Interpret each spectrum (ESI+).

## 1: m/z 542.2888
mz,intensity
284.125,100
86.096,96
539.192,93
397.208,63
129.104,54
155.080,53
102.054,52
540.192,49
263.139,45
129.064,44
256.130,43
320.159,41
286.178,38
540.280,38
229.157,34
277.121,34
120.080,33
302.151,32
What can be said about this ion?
Small ions: 102.054 C4H8NO2+, 86.096 C5H12N+. Often a marker: 86.096 (leucine or isoleucine immonium); isomers are possible. Retention 156 s.

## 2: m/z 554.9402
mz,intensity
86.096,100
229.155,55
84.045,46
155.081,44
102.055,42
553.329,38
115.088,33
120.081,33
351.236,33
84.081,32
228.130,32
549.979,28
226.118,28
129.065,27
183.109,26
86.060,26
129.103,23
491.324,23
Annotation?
Small ions: 129.103 C6H13N2O+, 129.065 C5H9N2O2+, 120.081 C8H10N+, 102.055 C4H8NO2+, 86.096 C5H12N+, 86.060 C4H8NO+, 84.081 C5H10N+, 84.045 C4H6NO+. Often a marker: 120.081 (phenylalanine immonium), 86.096 (leucine or isoleucine immonium), 84.081 (lysine or pipecolate immonium); isomers are possible. Retention 156 s.

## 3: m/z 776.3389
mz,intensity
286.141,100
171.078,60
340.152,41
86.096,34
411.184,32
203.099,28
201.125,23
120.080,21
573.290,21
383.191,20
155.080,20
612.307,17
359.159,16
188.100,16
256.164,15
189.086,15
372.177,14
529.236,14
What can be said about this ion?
Small ions: 120.080 C8H10N+, 86.096 C5H12N+. Often a marker: 120.080 (phenylalanine immonium), 86.096 (leucine or isoleucine immonium); isomers are possible. Retention 157 s.

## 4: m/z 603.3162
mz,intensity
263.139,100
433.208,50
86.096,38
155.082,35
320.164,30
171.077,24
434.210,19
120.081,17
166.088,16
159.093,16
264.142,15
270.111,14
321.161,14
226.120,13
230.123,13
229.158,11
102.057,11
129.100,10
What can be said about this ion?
C29H43N6O8+; most likely C29H42N6O8 as [M+H]+. No structure assigned. This scan alone may not settle the call. Estimated probability 0.90. Retention 158 s.
Annotated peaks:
- m/z 86.096 C5H12N+
- m/z 120.081 C8H10N+
- m/z 155.082 C7H11N2O2+
- m/z 171.077 C7H11N2O3+
- m/z 229.158 C16H21O+
- m/z 263.139 C14H19N2O3+
- m/z 320.164 C21H22NO2+
- m/z 321.161 C20H21N2O2+
- m/z 433.208 C21H29N4O6+

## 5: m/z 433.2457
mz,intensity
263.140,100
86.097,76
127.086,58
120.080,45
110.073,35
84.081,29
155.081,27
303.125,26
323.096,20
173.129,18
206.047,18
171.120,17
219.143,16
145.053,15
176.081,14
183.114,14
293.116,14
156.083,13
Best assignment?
Small ions: 120.080 C8H10N+, 86.097 C5H12N+, 84.081 C5H10N+. Often a marker: 120.080 (phenylalanine immonium), 86.097 (leucine or isoleucine immonium), 84.081 (lysine or pipecolate immonium); isomers are possible. Retention 160 s.

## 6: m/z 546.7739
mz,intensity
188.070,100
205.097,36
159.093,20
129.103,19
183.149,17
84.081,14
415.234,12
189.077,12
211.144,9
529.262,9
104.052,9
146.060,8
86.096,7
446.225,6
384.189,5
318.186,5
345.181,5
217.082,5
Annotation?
Small ions: 129.103 C6H13N2O+, 86.096 C5H12N+, 84.081 C5H10N+. Retention 161 s.

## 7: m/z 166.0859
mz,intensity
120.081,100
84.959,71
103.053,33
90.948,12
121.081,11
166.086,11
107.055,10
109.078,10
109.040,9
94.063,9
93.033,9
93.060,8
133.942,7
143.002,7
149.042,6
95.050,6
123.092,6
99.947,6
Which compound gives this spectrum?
Ion formula probably C9H12NO2+. This scan alone may not settle the call. Retention 162 s.

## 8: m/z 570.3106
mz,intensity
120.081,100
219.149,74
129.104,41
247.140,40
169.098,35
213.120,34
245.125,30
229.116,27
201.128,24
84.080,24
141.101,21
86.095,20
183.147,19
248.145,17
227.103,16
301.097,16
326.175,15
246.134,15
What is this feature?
Small ions: 120.081 C8H10N+, 86.095 C5H12N+, 84.080 C5H10N+. Often a marker: 120.081 (phenylalanine immonium), 86.095 (leucine or isoleucine immonium), 84.080 (lysine or pipecolate immonium); isomers are possible. Retention 164 s.

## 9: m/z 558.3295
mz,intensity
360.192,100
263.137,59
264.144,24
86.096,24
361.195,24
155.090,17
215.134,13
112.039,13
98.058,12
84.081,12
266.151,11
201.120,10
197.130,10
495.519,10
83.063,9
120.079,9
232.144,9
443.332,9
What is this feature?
Ion formula probably C29H44N5O6+. Estimated probability 0.54. Retention 164 s.
Annotated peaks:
- m/z 84.081 C5H10N+
- m/z 86.096 C5H12N+
- m/z 112.039 C5H6NO2+
- m/z 232.144 C13H18N3O+
- m/z 266.151 C13H20N3O3+
- m/z 360.192 C19H26N3O4+

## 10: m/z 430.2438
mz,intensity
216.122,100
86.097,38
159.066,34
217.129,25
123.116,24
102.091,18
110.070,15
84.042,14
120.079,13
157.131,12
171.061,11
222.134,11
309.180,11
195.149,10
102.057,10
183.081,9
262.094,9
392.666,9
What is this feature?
Ion formula probably C21H36NO8+. This scan alone may not settle the call. Retention 166 s.

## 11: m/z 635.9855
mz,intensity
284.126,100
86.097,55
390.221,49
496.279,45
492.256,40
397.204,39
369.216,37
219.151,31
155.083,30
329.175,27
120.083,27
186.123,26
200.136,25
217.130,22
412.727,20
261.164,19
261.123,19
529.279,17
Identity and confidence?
Small ions: 86.097 C5H12N+. Often a marker: 86.097 (leucine or isoleucine immonium); isomers are possible. Retention 168 s.

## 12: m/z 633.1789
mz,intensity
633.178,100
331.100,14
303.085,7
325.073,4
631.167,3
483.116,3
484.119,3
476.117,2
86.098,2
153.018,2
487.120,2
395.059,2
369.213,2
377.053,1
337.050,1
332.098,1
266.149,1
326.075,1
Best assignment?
Losses from the precursor: C6H10O4 to 487.120. Retention 170 s.

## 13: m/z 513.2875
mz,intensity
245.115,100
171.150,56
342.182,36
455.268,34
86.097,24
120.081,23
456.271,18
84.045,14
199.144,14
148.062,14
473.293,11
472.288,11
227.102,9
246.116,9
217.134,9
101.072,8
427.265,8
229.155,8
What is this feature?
Small ions: 171.150 C9H19N2O+, 120.081 C8H10N+, 86.097 C5H12N+, 84.045 C4H6NO+. Often a marker: 120.081 (phenylalanine immonium), 86.097 (leucine or isoleucine immonium); isomers are possible. Retention 173 s.

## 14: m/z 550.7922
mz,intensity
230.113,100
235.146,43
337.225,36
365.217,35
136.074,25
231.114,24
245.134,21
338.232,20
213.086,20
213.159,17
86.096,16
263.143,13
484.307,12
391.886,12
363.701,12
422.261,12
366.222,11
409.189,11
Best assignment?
Small ions: 86.096 C5H12N+. Often a marker: 86.096 (leucine or isoleucine immonium); isomers are possible. Retention 174 s.

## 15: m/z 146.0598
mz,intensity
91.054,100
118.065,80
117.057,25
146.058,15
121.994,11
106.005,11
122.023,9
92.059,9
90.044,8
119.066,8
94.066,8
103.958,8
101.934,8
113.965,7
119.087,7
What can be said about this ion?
Ion formula C9H8NO+; adduct and structure open. Class: Indoles and derivatives. This scan alone may not settle the call. Estimated probability 0.98. Retention 180 s.
Annotated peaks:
- m/z 91.054 C7H7+ loss of C2HNO
- m/z 117.057 C8H7N+•
- m/z 118.065 C8H8N+ loss of CO
- m/z 146.058 precursor

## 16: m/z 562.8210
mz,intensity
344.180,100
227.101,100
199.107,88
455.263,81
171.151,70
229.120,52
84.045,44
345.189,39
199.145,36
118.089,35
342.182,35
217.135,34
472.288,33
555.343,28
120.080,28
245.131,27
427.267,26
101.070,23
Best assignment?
Small ions: 120.080 C8H10N+, 101.070 C4H9N2O+, 84.045 C4H6NO+. Often a marker: 120.080 (phenylalanine immonium), 84.045 (glutamate or glutamine fragment); isomers are possible. Retention 186 s.

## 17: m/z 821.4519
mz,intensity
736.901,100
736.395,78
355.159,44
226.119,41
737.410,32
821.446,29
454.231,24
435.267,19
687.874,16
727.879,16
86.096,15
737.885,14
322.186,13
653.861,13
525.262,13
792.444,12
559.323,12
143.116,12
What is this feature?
Small ions: 86.096 C5H12N+. Retention 189 s.

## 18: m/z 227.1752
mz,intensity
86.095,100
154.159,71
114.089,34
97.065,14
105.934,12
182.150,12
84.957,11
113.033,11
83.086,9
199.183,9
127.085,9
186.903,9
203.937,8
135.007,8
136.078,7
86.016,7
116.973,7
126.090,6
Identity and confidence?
Ion formula C12H23N2O2+; adduct and structure open. Retention 191 s.

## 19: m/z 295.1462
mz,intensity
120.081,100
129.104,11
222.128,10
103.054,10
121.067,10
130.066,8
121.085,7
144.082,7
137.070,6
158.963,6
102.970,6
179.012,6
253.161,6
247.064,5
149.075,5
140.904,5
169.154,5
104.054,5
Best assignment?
C18H19N2O2+; most likely C18H18N2O2 as [M+H]+. No structure assigned. This scan alone may not settle the call. Estimated probability 0.81. Retention 208 s.
Annotated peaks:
- m/z 103.054 C8H7+
- m/z 120.081 C8H10N+
- m/z 137.070 C7H9N2O+
- m/z 144.082 C10H10N+
- m/z 222.128 C16H16N+ loss of C2H3NO2

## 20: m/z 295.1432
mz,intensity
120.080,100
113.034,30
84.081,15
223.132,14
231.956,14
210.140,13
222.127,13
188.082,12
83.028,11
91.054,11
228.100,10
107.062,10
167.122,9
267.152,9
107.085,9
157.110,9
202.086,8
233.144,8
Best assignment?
Ion formula probably C18H19N2O2+. This scan alone may not settle the call. Estimated probability 0.81. Retention 209 s.
Chance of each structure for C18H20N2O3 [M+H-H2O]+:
- Phe-Phe, NC(Cc1ccccc1)C(=O)NC(Cc1ccccc1)C(=O)O 28%
- not listed 72%
Annotated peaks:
- m/z 84.081 C5H10N+
- m/z 91.054 C7H7+
- m/z 107.085 C8H11+
- m/z 113.034 C4H5N2O2+
- m/z 120.080 C8H10N+
- m/z 188.082 C12H12O2+•
- m/z 202.086 C12H12NO2+ loss of C6H7N
- m/z 210.140 C16H18+•
- m/z 222.127 C16H16N+ loss of C2H3NO2

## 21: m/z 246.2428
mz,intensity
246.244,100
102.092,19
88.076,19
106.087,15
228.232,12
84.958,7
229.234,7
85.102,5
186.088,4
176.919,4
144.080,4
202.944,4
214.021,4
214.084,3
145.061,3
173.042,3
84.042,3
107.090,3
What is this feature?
Ion formula C14H32NO2+; adduct and structure open. Retention 218 s.

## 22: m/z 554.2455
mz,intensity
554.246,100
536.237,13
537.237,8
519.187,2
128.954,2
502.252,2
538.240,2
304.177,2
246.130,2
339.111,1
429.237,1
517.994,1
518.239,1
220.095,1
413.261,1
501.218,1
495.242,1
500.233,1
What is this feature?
Losses from the precursor: H2O to 536.237. Retention 238 s.

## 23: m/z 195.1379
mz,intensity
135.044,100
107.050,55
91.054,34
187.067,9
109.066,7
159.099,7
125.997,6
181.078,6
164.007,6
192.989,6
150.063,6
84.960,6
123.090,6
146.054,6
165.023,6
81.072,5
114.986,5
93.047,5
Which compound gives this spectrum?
Ion formula C12H19O2+; adduct and structure open. This scan alone may not settle the call. Some main peaks are unassigned, so the spectrum may be mixed. Retention 246 s.

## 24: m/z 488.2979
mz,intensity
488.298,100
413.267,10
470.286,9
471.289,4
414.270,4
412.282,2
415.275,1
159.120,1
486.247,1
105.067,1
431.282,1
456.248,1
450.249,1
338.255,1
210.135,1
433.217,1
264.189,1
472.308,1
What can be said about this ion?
Tentatively glycocholic acid, CC(CCC(=O)NCC(=O)O)C1CCC2C3C(O)CC4CC(O)CCC4(C)C3CC(O)C12C or a related isomer (C26H43NO6, [M+Na]+). Class: Steroids and steroid derivatives. This scan alone may not settle the call. Estimated probability 0.55. Retention 255 s.
Annotated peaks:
- m/z 338.255 C16H36NO6+
- m/z 413.267 C24H38NaO4+ loss of C2H5NO2
- m/z 470.286 C26H41NNaO5+ loss of H2O
- m/z 488.298 precursor

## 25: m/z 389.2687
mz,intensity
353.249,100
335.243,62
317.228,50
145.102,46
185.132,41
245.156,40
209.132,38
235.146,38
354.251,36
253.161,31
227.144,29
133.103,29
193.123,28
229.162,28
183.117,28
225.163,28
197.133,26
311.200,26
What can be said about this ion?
Likely 7-Ketodeoxycholic acid, CC(CCC(=O)O)C1CCC2C3C(=O)CC4CC(O)CCC4(C)C3CC(O)C12C (C24H38O5, [M+H-H2O]+). Retention 266 s.

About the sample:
Source given for the study: multiple bacteria species
Instrument: maXis
Preparation in this study: Cultures frozen, freeze-thawed, extracted with methanol, dried and resuspended in 50% methanol with sulfadimethoxine. Thermo UltiMate UPLC, Kinetex polar C18, Bruker maXis HD Q-ToF, positive ESI MS/MS.
Sample: medium: fecal culture medium with bile salts; method: polar C18 reverse phase, positive ESI, maXis Q-ToF; material: bacterial culture; strain: Veillonella sp. 3_1_44; extract: methanol; time: 72 h anaerobic incubation
Title: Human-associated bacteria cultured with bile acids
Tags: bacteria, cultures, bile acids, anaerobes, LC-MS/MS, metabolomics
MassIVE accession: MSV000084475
